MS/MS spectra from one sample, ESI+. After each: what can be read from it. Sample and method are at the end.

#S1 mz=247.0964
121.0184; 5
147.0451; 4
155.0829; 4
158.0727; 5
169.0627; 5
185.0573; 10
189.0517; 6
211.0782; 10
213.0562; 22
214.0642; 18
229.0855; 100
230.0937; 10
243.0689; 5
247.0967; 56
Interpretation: The ion is C14H15O4+. This scan alone may not settle the call. Retention time: 3.2 min.
Peak assignments: 229.0855 = C14H13O3+ (loss of H2O); 247.0967 = C14H15O4+ (precursor)
Candidates for C14H14O4 [M+H]+, with the chance of each: Marmesin, CC(C)(O)C1Cc2cc3ccc(=O)oc3cc2O1: 0.23; CC1(C)Oc2ccc3ccc(=O)oc3c2CC1O: 0.15; Aegelinol, CC1(C)Oc2cc3oc(=O)ccc3cc2CC1O: 0.15; something else: 0.47

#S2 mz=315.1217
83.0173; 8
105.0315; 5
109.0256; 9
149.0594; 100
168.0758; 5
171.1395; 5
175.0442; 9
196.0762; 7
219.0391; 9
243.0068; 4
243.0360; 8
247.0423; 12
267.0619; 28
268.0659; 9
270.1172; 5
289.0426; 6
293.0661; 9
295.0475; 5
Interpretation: Ion C18H19O5+, likely [M+H]+ of C18H18O5; structure open. This scan alone may not settle the call. Retention time: 3.2 min.
Peak assignments: 149.0594 = C9H9O2+
Candidates for C18H18O5 [M+H]+, with the chance of each: Diethylene glycol dibenzoate, O=C(OCCOCCOC(=O)c1ccccc1)c1ccccc1: 0.35; something else: 0.65

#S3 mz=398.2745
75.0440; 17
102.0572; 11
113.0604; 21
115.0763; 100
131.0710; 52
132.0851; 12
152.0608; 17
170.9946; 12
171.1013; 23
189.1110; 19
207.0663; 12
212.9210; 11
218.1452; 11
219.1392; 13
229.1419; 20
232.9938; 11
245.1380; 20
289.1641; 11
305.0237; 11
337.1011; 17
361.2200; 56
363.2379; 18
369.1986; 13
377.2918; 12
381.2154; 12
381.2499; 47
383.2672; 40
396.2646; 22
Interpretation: Neutral losses: H2O + NH3 to 363.2379. Low-mass fragments fit 171.1013 C9H15O3+, 75.0440 C3H7O2+. No formula scored well. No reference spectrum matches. Retention time: 2.9 min.

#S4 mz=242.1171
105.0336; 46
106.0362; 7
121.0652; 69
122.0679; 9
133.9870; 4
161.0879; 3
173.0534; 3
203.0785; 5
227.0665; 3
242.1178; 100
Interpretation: Tentative composition C15H16NO2+. Retention time: 3.3 min.
Peak assignments: 105.0336 = C7H5O+; 121.0652 = C8H9O+; 242.1178 = C15H16NO2+ (precursor)

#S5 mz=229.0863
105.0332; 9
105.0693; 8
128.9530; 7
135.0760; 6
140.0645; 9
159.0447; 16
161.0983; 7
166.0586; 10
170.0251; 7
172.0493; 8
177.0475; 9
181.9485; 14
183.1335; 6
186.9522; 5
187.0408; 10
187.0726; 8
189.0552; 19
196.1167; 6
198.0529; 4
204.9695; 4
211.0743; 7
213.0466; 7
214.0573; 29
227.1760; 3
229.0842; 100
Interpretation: The ion is C14H13O3+. This scan alone may not settle the call. Retention time: 3.1 min.

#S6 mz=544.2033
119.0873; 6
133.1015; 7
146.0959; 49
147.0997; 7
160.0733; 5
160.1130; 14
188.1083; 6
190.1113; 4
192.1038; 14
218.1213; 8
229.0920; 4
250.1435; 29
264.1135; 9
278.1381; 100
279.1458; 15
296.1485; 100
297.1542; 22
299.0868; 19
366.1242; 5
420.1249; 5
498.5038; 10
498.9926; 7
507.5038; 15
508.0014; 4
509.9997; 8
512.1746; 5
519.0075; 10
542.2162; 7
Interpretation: Low-mass fragments fit 146.0959 C10H12N+, 133.1015 C10H13+. No formula scored well. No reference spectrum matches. Retention time: 2.9 min.

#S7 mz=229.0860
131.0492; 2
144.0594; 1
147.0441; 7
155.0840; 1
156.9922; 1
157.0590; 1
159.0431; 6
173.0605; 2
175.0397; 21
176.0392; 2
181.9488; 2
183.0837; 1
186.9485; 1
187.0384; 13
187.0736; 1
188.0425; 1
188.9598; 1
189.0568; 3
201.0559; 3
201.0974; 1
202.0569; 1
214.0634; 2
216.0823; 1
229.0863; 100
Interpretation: The ion is C14H13O3+. This scan alone may not settle the call. Retention time: 2.9 min.

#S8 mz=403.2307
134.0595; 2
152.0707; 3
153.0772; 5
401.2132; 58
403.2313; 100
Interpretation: Low-mass fragments fit 153.0772 C6H9N4O+, 152.0707 C8H10NO2+. No formula scored well. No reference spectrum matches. Retention time: 2.9 min.

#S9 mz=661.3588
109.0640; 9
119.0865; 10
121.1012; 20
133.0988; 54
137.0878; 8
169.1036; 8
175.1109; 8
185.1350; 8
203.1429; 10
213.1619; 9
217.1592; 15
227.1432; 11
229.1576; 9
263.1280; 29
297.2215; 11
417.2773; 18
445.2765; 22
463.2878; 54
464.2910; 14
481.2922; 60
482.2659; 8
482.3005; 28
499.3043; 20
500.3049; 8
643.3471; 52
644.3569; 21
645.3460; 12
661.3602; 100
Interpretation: Tentative composition C36H53O11+. This scan alone may not settle the call. Retention time: 3.1 min.

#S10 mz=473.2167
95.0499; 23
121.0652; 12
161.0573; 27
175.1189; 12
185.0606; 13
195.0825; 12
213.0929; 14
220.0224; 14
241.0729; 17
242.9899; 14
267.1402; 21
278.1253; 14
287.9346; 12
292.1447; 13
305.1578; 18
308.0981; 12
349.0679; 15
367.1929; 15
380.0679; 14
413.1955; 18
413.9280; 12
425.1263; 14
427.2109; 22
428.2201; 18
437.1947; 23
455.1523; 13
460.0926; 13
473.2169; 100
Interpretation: Tentative composition C26H33O8+. This scan alone may not settle the call. Retention time: 3.1 min.

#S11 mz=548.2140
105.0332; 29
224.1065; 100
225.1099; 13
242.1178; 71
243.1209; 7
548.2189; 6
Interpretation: Tentative composition C27H34NO11+. This scan alone may not settle the call. Retention time: 3.1 min.
Peak assignments: 105.0332 = C7H5O+; 224.1065 = C15H14NO+; 242.1178 = C15H16NO2+
Candidates for C27H33NO11 [M+H]+, with the chance of each: C=Cc1ccc(C=Nc2ccc(OC3OC(CO)C(OC4OC(CO)C(O)C(O)C4O)C(O)C3O)cc2)cc1: 0.10; something else: 0.90

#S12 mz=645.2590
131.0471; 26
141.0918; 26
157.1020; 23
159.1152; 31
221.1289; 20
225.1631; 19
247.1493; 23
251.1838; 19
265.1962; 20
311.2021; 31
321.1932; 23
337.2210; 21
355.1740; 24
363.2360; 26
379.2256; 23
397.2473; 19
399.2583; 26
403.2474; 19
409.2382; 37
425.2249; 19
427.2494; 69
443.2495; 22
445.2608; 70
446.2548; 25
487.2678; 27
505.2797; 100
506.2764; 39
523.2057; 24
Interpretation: Tentative composition C30H45O13S+. This scan alone may not settle the call. Retention time: 3.3 min.

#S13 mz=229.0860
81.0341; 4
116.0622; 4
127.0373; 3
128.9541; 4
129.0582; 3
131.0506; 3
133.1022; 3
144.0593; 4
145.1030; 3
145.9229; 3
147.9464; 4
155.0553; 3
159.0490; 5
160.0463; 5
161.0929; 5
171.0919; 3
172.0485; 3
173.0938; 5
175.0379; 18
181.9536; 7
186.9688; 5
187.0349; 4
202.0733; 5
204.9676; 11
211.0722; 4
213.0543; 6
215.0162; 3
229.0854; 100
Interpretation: Tentative composition C14H13O3+. Retention time: 3.1 min.

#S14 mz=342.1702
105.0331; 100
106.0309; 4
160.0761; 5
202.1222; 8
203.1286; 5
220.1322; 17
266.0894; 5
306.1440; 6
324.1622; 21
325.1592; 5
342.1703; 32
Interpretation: Candidate ion formulas, none certain: C20H24NO4+ (35% of fragment height). The first would be C20H23NO4 as [M+H]+. Under C20H24NO4+: peaks explained: 220.1322 C13H18NO2+, 202.1222 C13H16NO+, 160.0761 C10H10NO+, 105.0331 C7H5O+. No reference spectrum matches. Retention time: 3.0 min.

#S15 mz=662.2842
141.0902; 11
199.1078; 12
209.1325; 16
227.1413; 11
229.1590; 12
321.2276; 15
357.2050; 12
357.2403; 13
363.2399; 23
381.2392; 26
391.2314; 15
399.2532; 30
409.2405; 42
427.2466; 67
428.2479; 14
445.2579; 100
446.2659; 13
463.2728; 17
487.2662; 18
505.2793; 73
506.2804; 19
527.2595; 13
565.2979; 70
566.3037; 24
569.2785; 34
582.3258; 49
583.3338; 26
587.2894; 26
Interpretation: Tentative composition C30H48NO13S+. Retention time: 3.2 min.
Peak assignments: 141.0902 = C8H13O2+; 209.1325 = C16H17+; 229.1590 = C16H21O+; 321.2276 = C16H33O6+; 357.2050 = C22H29O4+; 363.2399 = C21H33NO4+•; 391.2314 = C19H35O8+; 399.2532 = C25H35O4+; 409.2405 = C23H37O4S+; 427.2466 = C26H35O5+; 445.2579 = C26H37O6+; 446.2659 = C26H38O6+•; 463.2728 = C23H43O7S+; 505.2793 = C28H41O8+; 569.2785 = C29H45O9S+ (loss of CH3NO4); 582.3258 = C30H48NO10+ (loss of SO3)

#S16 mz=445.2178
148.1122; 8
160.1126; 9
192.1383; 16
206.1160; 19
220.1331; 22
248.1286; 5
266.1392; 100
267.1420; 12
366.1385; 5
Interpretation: Ion C20H33N2O9+, likely [M+NH4]+ of C20H29NO9; structure open. This ion alone may not settle the call. Retention time: 3.0 min.
Peak assignments: 148.1122 = C10H14N+; 160.1126 = C11H14N+; 192.1383 = C12H18NO+; 220.1331 = C13H18NO2+; 248.1286 = C14H18NO3+; 266.1392 = C14H20NO4+

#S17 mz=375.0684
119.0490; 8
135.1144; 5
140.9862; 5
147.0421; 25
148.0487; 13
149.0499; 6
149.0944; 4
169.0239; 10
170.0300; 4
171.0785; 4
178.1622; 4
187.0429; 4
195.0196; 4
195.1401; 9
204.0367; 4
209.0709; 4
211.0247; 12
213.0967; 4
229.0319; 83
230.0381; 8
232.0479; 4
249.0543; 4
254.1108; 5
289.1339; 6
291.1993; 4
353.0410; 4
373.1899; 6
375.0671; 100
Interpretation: Ion C16H16NaO9+, likely [M+Na]+ of C16H16O9; structure open. Retention time: 2.9 min.
Peak assignments: 119.0490 = C8H7O+; 147.0421 = C7H8NaO2+; 171.0785 = C10H12NaO+; 229.0319 = C7H10NaO7+; 375.0671 = C16H16NaO9+ (precursor)
Candidates for C16H16O9 [M+Na]+, with the chance of each: COC(=O)CC(C(=O)O)C(OC(=O)C=Cc1ccc(O)cc1)C(=O)O: 0.15; something else: 0.85

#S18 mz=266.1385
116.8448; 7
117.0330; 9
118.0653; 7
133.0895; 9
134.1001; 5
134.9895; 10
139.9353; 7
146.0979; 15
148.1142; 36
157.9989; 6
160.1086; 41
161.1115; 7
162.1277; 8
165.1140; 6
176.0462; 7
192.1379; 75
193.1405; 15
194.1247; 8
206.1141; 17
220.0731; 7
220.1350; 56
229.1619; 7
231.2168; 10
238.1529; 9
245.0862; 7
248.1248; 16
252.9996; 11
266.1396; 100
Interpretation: The ion is C14H20NO4+. This scan alone may not settle the call. Retention time: 3.3 min.

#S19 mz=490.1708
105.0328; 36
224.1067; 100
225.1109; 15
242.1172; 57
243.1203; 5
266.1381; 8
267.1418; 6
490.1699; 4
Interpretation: Tentative composition C24H28NO10+. Retention time: 3.0 min.
Peak assignments: 105.0328 = C7H5O+; 224.1067 = C15H14NO+; 242.1172 = C15H16NO2+; 266.1381 = C14H20NO4+; 490.1699 = C24H28NO10+ (precursor)

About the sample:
Species: Citrus sinensis
Acquired on: maXis 4G
Preparation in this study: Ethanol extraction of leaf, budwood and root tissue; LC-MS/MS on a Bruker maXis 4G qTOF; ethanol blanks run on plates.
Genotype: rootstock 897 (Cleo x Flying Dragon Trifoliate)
Material: Roots
Extract: ethanol
Strain: Ruby Red scion
Setting: orchard grove
Disease rating: 1
Title: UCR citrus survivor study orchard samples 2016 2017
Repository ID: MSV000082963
